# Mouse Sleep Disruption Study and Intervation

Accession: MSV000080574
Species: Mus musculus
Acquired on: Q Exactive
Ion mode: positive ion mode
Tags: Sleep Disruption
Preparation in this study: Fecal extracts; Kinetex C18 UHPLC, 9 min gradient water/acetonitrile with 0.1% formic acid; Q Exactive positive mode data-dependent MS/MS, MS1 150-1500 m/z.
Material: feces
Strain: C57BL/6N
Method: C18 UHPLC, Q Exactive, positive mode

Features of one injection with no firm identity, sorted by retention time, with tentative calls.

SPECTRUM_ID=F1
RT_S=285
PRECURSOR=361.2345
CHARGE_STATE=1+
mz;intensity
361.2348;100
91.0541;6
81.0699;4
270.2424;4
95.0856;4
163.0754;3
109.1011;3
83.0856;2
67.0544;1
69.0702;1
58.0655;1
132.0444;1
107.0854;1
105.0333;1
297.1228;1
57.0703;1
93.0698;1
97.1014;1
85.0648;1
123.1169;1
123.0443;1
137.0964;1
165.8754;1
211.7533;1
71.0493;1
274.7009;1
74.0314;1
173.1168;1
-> Assigned ions: 95.0856 C7H11+, 91.0541 C7H7+, 81.0699 C6H9+. Tentative composition C20H34NaO4+. Estimated probability 0.80.

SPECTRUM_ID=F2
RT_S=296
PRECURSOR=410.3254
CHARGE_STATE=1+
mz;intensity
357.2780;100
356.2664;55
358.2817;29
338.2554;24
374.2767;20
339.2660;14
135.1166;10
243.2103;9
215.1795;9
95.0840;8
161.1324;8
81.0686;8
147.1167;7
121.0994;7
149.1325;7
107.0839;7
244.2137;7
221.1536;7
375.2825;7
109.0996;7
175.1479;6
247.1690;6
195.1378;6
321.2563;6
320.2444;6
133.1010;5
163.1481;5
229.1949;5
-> The ion is C24H44NO4+. This scan alone may not settle the call. Some main peaks are unassigned, so the spectrum may be mixed.

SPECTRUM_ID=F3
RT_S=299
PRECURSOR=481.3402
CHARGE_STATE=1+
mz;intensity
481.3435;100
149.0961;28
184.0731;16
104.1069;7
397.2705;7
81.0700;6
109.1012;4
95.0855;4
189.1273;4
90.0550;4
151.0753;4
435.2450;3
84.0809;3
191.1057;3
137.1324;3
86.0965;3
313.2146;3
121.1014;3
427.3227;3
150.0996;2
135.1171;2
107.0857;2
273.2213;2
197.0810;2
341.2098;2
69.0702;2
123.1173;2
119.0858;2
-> By mass alone: 109.1012 C8H13+, 104.1069 C5H14NO+, 81.0700 C6H9+. Formula: undetermined. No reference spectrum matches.

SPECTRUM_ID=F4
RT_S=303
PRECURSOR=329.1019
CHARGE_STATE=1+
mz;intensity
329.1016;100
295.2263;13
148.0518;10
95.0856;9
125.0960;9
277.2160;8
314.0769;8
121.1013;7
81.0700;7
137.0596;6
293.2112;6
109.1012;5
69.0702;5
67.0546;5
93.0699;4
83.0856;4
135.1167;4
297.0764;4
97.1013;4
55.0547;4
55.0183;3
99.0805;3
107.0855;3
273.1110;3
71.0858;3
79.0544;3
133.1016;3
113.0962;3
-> Precursor loses CH4O to 297.0764. Peaks explained: 137.0596 C8H9O2+, 95.0856 C7H11+, 81.0700 C6H9+, 69.0702 C5H9+. C18H17O6+; most likely C18H16O6 as [M+H]+. No structure assigned. Estimated probability 0.93.

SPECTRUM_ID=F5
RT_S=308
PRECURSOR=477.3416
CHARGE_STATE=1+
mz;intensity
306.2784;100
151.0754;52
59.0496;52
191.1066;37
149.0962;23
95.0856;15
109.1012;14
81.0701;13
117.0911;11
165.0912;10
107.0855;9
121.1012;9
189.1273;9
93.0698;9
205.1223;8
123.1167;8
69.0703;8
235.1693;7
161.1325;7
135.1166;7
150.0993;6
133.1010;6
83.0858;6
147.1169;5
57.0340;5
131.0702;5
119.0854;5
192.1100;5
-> By mass alone: 149.0962 C10H13O+, 95.0856 C7H11+, 59.0496 C3H7O+. Formula: undetermined. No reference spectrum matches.

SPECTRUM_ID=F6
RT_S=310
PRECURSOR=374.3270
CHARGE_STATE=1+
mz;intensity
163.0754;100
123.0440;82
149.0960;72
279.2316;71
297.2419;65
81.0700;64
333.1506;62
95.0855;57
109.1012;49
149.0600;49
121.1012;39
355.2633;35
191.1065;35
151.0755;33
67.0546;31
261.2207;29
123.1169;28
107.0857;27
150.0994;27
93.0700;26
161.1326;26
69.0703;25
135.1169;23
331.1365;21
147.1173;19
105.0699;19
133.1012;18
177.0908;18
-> Main product ions: 297.2419 C18H33O3+, 279.2316 C18H31O2+, 149.0960 C10H13O+, 123.0440 C7H7O2+, 95.0855 C7H11+, 81.0700 C6H9+. C21H44NO4+; most likely C21H40O4 as [M+NH4]+. No structure assigned. Estimated probability 0.86.
